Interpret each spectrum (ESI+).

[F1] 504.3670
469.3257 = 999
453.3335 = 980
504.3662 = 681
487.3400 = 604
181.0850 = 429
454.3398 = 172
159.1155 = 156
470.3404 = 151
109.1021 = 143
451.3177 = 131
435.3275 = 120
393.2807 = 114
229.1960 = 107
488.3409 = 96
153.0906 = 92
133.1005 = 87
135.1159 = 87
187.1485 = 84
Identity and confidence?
C30H50NO5+; most likely C30H46O5 as [M+NH4]+. No structure assigned. It comes off at 9.6 min.

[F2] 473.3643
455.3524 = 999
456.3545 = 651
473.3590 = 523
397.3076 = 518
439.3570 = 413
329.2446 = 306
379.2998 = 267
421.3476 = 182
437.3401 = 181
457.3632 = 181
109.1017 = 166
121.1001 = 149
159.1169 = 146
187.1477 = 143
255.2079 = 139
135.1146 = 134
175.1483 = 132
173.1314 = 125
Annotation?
Tentative composition C30H49O4+. This scan alone may not settle the call. It comes off at 9.7 min.

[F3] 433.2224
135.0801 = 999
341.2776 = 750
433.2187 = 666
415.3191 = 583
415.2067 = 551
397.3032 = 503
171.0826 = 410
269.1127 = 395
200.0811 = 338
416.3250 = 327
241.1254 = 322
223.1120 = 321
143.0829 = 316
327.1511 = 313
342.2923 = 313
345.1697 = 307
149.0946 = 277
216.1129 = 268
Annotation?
Tentative composition C24H33O7+. Some main peaks are unassigned, so the spectrum may be mixed. It comes off at 9.6 min.

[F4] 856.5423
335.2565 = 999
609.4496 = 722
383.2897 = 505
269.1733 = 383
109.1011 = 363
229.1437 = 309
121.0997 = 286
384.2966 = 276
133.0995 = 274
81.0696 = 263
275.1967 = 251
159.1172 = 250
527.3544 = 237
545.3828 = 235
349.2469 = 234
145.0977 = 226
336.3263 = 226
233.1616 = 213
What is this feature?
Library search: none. No formula scored well. Small ions: 109.1011 C8H13+, 81.0696 C6H9+. It comes off at 9.2 min.

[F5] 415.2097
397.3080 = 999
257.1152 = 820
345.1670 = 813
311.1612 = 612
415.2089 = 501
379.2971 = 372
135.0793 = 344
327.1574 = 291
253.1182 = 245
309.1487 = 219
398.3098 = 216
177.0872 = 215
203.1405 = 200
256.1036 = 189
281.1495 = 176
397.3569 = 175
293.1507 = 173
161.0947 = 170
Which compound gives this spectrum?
Tentative composition C24H31O6+. This scan alone may not settle the call. It comes off at 9.5 min.

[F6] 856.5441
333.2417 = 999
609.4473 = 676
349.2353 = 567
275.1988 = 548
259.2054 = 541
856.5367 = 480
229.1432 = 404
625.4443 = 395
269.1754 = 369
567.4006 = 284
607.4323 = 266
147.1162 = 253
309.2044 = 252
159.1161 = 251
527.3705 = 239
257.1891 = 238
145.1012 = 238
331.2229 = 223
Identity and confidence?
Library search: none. No formula scored well. Small ions: 159.1161 C12H15+, 147.1162 C11H15+. It comes off at 9.5 min.

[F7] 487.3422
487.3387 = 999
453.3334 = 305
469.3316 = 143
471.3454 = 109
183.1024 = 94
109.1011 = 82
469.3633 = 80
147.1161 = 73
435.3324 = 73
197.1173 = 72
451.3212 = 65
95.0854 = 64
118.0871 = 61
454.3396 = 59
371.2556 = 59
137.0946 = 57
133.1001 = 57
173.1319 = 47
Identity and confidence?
Tentative composition C30H47O5+. It comes off at 9.4 min.

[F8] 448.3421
413.3025 = 999 (C27H41O3+)
431.3133 = 937 (C27H43O4+)
448.3405 = 337 (C27H46NO4+ (precursor))
327.2668 = 212 (C23H35O+)
432.3170 = 204
414.3056 = 176
273.2570 = 110 (C20H33+)
205.1942 = 95 (C15H25+)
109.1016 = 84
315.2269 = 82
219.1386 = 81
395.2928 = 68 (C27H39O2+)
209.1146 = 62
191.1768 = 51
125.0974 = 45
123.1159 = 41 (C9H15+)
95.0858 = 38
177.0565 = 38
What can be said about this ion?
C27H46NO4+; most likely C27H42O4 as [M+NH4]+. No structure assigned. Estimated probability 0.90. It comes off at 9.6 min.

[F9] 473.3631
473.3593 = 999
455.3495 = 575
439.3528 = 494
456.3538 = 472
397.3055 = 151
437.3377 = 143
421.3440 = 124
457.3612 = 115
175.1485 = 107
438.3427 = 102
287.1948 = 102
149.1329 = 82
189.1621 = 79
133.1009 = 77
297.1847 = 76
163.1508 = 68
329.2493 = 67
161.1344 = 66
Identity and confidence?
Tentative composition C30H49O4+. This scan alone may not settle the call. It comes off at 9.2 min.

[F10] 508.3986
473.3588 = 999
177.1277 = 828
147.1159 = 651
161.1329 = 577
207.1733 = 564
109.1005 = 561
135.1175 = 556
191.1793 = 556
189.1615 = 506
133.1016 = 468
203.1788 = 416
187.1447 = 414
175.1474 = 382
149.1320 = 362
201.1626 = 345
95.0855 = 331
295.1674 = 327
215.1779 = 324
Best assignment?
The ion is C30H54NO5+. This scan alone may not settle the call. It comes off at 9.2 min.

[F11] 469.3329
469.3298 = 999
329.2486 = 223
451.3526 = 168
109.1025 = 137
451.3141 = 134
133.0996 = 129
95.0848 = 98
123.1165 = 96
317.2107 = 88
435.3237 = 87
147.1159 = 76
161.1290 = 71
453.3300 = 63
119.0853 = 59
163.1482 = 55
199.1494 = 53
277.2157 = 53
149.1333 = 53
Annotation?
Tentative composition C30H45O4+. This scan alone may not settle the call. It comes off at 9.3 min.

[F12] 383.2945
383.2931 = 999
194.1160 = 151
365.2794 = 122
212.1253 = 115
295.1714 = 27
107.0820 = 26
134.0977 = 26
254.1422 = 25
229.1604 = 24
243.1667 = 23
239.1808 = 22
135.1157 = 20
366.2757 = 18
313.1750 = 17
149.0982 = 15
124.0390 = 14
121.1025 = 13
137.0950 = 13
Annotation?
Tentative composition C26H39O2+. This scan alone may not settle the call. It comes off at 9.3 min.

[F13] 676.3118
253.1215 = 999 (C17H17O2+)
293.1524 = 772 (C20H21O2+)
267.1363 = 371 (C18H19O2+)
105.0329 = 326 (C7H5O+)
249.1260 = 311 (C18H17O+)
265.1574 = 290 (C19H21O+)
311.1624 = 268 (C20H23O3+)
250.1341 = 267 (C18H18O+•)
397.1785 = 112 (C27H25O3+)
251.1412 = 94 (C18H19O+)
415.1857 = 93
309.1481 = 91 (C20H21O3+)
294.1530 = 79
254.1233 = 75
235.1087 = 64
338.1859 = 63
371.1598 = 60
187.1113 = 51 (C13H15O+)
Best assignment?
Tentative composition C38H46NO10+. This scan alone may not settle the call. Estimated probability 0.68. It comes off at 9.5 min.

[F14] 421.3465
421.3431 = 999 (C30H45O+ (precursor))
403.3345 = 337 (C30H43+)
271.2438 = 197
283.2041 = 99 (C20H27O+)
109.1006 = 97 (C8H13+)
309.2229 = 82
267.2059 = 82
404.3418 = 78 (C30H44+•)
147.1168 = 72 (C11H15+)
175.1469 = 55 (C13H19+)
121.1011 = 54
95.0833 = 52
265.1974 = 51
365.2793 = 49
215.1803 = 48
201.1624 = 46 (C15H21+)
309.2532 = 44
377.3178 = 43 (C28H41+)
Best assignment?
Tentative composition C30H45O+. Estimated probability 0.64. It comes off at 9.5 min.

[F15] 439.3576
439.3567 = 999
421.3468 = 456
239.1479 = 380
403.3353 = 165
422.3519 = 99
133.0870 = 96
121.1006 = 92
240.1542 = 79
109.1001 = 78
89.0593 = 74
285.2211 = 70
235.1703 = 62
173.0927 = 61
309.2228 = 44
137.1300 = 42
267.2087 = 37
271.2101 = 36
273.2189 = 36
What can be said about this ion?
The ion is C30H47O2+. This scan alone may not settle the call. It comes off at 9.4 min.

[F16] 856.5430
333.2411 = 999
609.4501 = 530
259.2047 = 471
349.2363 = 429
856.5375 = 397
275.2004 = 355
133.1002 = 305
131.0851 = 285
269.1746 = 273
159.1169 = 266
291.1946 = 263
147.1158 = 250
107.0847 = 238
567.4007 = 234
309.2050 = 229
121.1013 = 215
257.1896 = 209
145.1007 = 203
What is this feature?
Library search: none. No formula scored well. Small ions: 147.1158 C11H15+, 145.1007 C11H13+, 131.0851 C10H11+, 107.0847 C8H11+. It comes off at 9.4 min.

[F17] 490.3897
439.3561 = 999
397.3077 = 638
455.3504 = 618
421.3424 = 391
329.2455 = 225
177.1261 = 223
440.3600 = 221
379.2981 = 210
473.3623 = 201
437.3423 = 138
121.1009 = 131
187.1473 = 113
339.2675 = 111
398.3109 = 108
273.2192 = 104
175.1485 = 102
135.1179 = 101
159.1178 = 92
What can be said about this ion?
Tentative composition C30H52NO4+. It comes off at 9.2 min.

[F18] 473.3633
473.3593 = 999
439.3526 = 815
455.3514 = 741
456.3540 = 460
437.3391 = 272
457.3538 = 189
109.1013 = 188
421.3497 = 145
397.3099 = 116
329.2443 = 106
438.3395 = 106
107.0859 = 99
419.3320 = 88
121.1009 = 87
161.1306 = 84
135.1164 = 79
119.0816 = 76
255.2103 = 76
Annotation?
Tentative composition C30H49O4+. This scan alone may not settle the call. It comes off at 9.5 min.

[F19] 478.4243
425.3754 = 999 (C30H49O+)
443.3864 = 841 (C30H51O2+)
191.1785 = 608 (C14H23+)
426.3789 = 204
444.3895 = 194
203.1796 = 172
217.1951 = 164
109.1000 = 119 (C8H13+)
189.1641 = 107
478.4226 = 107 (C30H56NO3+ (precursor))
461.3914 = 105
407.3635 = 95 (C30H47+)
135.1164 = 83 (C10H15+)
235.2008 = 80
163.1484 = 79
175.1496 = 74
233.1916 = 73
149.1326 = 71 (C11H17+)
Best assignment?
Tentatively Cabraleadiol, CC(C)(O)C1CCC(C)(C2CCC3(C)C2CCC2C4(C)CCC(O)C(C)(C)C4CCC23C)O1 or a related isomer (C30H52O3, [M+NH4]+). Estimated probability 0.51. It comes off at 9.5 min.
Possible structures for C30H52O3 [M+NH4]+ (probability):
- Cabraleadiol, CC(C)(O)C1CCC(C)(C2CCC3(C)C2CCC2C4(C)CCC(O)C(C)(C)C4CCC23C)O1 0.18
- C=C(CCC(O)C(C)(C)O)C1CCC2(C)C1CCC1C3(C)CCC(O)C(C)(C)C3CCC12C 0.04
- Protopanaxadiol, CC(C)=CCCC(C)(O)C1CCC2(C)C1C(O)CC1C3(C)CCC(O)C(C)(C)C3CCC12C 0.03
- none of these 0.75

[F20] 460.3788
443.3508 = 999 (C29H47O3+)
444.3531 = 201
460.3827 = 189
219.1726 = 181 (C15H23O+)
201.1646 = 147
425.3417 = 127
303.2301 = 126 (C20H31O2+)
237.1841 = 124 (C15H25O2+)
207.1734 = 105 (C14H23O+)
189.1639 = 96
193.1576 = 43 (C13H21O+)
161.1325 = 35
407.3274 = 34
159.1156 = 31
235.1647 = 31
191.1783 = 27
187.1449 = 27
426.3415 = 26
Identity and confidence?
C29H50NO3+; most likely C29H46O3 as [M+NH4]+. No structure assigned. Estimated probability 0.78. It comes off at 9.6 min.

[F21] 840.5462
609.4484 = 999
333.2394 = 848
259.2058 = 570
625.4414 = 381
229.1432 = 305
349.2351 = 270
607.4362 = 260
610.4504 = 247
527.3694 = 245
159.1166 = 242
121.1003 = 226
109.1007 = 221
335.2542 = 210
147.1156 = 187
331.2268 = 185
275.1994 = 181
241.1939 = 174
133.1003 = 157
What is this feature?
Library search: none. No formula scored well. Small ions: 159.1166 C12H15+, 147.1156 C11H15+, 109.1007 C8H13+. It comes off at 9.5 min.

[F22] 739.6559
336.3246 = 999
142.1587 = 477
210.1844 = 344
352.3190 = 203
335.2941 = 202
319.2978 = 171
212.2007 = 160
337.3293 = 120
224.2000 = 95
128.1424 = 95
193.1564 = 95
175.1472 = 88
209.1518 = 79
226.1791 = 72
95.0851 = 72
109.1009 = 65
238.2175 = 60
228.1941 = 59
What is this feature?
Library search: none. No formula scored well. Small ions: 142.1587 C9H20N+, 128.1424 C8H18N+, 109.1009 C8H13+, 95.0851 C7H11+. It comes off at 9.4 min.

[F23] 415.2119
415.2094 = 999 (C24H31O6+ (precursor))
171.0801 = 352 (C12H11O+)
327.1585 = 338 (C20H23O4+)
216.1135 = 268 (C14H16O2+•)
285.1474 = 213 (C18H21O3+)
215.1068 = 200
269.1169 = 199 (C17H17O3+)
241.1210 = 187 (C16H17O2+)
172.0869 = 180 (C12H12O+•)
229.1212 = 176 (C15H17O2+)
213.1269 = 174 (C15H17O+)
143.0848 = 172 (C11H11+)
211.1118 = 159
397.3078 = 157
230.1280 = 156 (C15H18O2+•)
173.0960 = 152 (C12H13O+)
213.0907 = 150 (C14H13O2+)
97.0286 = 150 (C5H5O2+)
Best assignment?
Tentative composition C24H31O6+. Estimated probability 0.72. It comes off at 9.6 min.

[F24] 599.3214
433.2216 = 999 (C24H33O7+)
415.2092 = 923 (C24H31O6+)
327.1579 = 321 (C20H23O4+)
171.0797 = 221 (C12H11O+)
269.1155 = 203 (C17H17O3+)
241.1218 = 181 (C16H17O2+)
135.0792 = 179 (C9H11O+)
434.2253 = 159
216.1127 = 159 (C14H16O2+•)
211.1104 = 155 (C15H15O+)
416.2144 = 136
229.1213 = 129 (C15H17O2+)
345.1672 = 127 (C20H25O5+)
201.0885 = 120
149.0965 = 116
173.0951 = 116 (C12H13O+)
223.1098 = 111 (C16H15O+)
172.0887 = 110
Which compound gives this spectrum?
Tentative composition C34H47O9+. Estimated probability 0.56. It comes off at 9.6 min.

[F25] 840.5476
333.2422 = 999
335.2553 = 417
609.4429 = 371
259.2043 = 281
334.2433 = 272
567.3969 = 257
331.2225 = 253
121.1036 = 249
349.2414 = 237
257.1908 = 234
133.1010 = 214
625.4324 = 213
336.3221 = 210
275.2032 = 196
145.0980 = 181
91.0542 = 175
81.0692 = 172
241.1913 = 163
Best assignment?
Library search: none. No formula scored well. Small ions: 91.0542 C7H7+, 81.0692 C6H9+. Commonly read as 91.0542 (benzyl or tropylium), though other structures fit. It comes off at 9.2 min.

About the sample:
Source: Euphorbia amygdaloides
Mass spectrometer: Maxis II q-TOF
Preparation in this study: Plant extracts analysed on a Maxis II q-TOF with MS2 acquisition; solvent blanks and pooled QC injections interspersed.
Study: Various plant parts
